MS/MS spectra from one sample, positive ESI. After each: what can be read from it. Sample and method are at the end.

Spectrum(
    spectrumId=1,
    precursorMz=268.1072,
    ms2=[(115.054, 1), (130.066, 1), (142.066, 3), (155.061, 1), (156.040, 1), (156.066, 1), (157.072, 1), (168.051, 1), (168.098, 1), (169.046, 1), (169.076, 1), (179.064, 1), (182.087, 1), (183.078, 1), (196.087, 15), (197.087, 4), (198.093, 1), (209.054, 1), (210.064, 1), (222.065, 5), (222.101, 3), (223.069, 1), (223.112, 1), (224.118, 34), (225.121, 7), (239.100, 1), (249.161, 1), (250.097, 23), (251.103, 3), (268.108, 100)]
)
Ion formula probably C15H14N3O2+. This scan alone may not settle the call. tR 156 s.

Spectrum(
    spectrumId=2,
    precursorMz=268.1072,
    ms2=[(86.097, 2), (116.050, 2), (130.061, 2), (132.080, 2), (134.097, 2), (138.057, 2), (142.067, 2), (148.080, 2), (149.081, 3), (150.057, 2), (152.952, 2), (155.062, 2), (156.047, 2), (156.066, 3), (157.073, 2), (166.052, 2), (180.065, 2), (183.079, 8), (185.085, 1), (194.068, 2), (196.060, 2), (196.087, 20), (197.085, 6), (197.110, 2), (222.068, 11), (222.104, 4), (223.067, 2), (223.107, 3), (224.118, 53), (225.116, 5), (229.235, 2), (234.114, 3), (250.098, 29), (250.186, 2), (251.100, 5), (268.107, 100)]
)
Ion formula probably C15H14N3O2+. This scan alone may not settle the call. Confidence 0.76. tR 154 s.
Fragment ions: 183.079 = C13H11O+ (C2H3N3O lost); 196.087 = C14H12O+•; 224.118 = C14H14N3+ (CO2 lost); 268.107 = C15H14N3O2+ (precursor)

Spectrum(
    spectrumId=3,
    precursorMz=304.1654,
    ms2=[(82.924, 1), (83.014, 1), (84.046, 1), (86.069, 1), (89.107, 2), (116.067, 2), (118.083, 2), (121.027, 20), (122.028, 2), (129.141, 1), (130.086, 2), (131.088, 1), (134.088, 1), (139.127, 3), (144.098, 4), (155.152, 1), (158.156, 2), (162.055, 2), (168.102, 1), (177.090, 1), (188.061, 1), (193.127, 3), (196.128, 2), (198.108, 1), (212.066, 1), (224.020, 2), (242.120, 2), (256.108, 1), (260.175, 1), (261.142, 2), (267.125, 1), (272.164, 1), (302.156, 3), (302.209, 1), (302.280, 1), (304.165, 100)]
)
Ion formula probably C16H22N3O3+. Confidence 0.57. tR 156 s.
Fragment ions: 89.107 = C4H13N2+; 121.027 = C7H5O2+; 130.086 = C6H12NO2+; 177.090 = C11H13O2+; 260.175 = C15H22N3O+ (CO2 lost); 304.165 = C16H22N3O3+ (precursor)
Structure candidates for C16H21N3O3 [M+H]+, most likely first: N-[1-(4-acetamidobenzoyl)piperidin-4-yl]acetamide, CC(=O)Nc1ccc(C(=O)N2CCC(NC(C)=O)CC2)cc1: 4%; CC(=O)Nc1ccc(C(=O)NC2CCCCC2NC=O)cc1 (in silico): 4%; 4-acetamido-N-(1-acetylpiperidin-4-yl)benzamide, CC(=O)Nc1ccc(C(=O)NC2CCN(C(C)=O)CC2)cc1: 4%; not listed: 88%

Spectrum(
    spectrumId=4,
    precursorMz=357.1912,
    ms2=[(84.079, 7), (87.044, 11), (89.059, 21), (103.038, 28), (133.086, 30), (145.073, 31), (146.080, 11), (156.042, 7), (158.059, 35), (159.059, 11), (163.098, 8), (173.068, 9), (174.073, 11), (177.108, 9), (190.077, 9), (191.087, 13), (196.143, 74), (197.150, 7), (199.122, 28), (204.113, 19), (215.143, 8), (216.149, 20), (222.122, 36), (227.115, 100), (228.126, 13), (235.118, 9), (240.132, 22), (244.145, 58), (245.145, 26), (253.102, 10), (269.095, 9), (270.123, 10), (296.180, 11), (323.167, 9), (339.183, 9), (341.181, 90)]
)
Likely formula C19H24N4O3 ([M+H]+, ion C19H25N4O3+). Confidence 0.72. tR 153 s.
Fragment ions: 87.044 = C4H7O2+; 103.038 = C4H7O3+; 146.080 = C6H12NO3+; 158.059 = C10H8NO+; 196.143 = C10H18N3O+; 199.122 = C13H15N2+; 216.149 = C15H20O+•; 222.122 = C11H16N3O2+; 227.115 = C14H15N2O+; 240.132 = C11H18N3O3+; 244.145 = C16H20O2+•

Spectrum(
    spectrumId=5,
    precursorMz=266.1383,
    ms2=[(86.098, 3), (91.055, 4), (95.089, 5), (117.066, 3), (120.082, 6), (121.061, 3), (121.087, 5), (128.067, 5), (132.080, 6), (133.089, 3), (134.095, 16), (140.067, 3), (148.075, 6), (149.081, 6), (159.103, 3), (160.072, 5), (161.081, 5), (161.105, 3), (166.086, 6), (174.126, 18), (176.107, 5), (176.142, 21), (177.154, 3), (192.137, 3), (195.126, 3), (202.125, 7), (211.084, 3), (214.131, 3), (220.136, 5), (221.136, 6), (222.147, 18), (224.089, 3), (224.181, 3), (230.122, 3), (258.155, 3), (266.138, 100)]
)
The ion is C14H20NO4+. tR 151 s.

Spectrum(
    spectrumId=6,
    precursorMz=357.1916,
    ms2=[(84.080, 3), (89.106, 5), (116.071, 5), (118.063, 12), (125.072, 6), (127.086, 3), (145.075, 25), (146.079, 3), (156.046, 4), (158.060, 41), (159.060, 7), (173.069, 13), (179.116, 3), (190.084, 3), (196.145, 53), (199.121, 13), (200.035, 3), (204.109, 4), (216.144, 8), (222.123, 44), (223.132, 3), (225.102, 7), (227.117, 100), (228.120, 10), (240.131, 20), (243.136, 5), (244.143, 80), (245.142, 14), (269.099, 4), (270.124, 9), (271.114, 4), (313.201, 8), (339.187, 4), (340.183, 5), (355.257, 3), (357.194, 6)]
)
Likely formula C19H24N4O3 ([M+H]+, ion C19H25N4O3+). Confidence 0.76. tR 151 s.
Fragment ions: 145.075 = C9H9N2+; 158.060 = C10H8NO+; 173.069 = C10H9N2O+; 199.121 = C13H15N2+; 222.123 = C11H16N3O2+; 227.117 = C14H15N2O+; 243.136 = C16H19O2+; 244.143 = C14H18N3O+; 313.201 = C18H25N4O+ (CO2 lost)

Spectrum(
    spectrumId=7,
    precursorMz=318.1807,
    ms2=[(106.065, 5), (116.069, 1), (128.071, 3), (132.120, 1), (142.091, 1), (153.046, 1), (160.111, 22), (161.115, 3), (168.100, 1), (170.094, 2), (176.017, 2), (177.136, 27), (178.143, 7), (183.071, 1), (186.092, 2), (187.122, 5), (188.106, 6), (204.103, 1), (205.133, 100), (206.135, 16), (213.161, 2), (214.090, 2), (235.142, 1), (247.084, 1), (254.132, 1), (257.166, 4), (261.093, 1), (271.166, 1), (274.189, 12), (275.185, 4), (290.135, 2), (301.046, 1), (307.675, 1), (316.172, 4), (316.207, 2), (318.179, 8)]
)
Ion formula probably C17H24N3O3+. Confidence 0.65. tR 153 s.
Fragment ions: 106.065 = C7H8N+; 160.111 = C11H14N+; 177.136 = C11H17N2+; 187.122 = C12H15N2+; 188.106 = C12H14NO+; 205.133 = C12H17N2O+; 274.189 = C16H24N3O+ (CO2 lost); 318.179 = C17H24N3O3+ (precursor)

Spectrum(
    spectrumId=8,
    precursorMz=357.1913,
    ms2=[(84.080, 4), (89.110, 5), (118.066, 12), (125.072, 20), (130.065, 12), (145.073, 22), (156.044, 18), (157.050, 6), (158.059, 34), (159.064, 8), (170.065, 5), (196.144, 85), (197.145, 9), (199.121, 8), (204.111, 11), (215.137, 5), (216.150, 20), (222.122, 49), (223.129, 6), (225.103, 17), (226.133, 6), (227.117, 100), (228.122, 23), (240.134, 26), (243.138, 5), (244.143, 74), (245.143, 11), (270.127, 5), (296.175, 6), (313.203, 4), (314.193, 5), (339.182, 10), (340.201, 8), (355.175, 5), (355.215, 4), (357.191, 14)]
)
Likely formula C19H24N4O3 ([M+H]+, ion C19H25N4O3+). Confidence 0.75. tR 150 s.
Fragment ions: 84.080 = C5H10N+; 130.065 = C9H8N+; 156.044 = C10H6NO+; 157.050 = C8H5N4+; 158.059 = C10H8NO+; 199.121 = C13H15N2+; 204.111 = C11H14N3O+; 215.137 = C10H19N2O3+; 216.150 = C15H20O+•; 222.122 = C11H16N3O2+; 226.133 = C14H16N3+; 227.117 = C14H15N2O+; 240.134 = C11H18N3O3+; 244.143 = C14H18N3O+; 296.175 = C18H22N3O+ (CH3NO2 lost); 357.191 = C19H25N4O3+ (precursor)

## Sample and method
Species: Homo sapiens
Instrument: maXis
Study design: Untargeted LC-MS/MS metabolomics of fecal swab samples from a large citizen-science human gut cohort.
Material: feces
Extract: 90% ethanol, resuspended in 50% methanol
Clinical group: unhealthy (not otherwise specified)
Study: AmericanGut3K dataset
Accession: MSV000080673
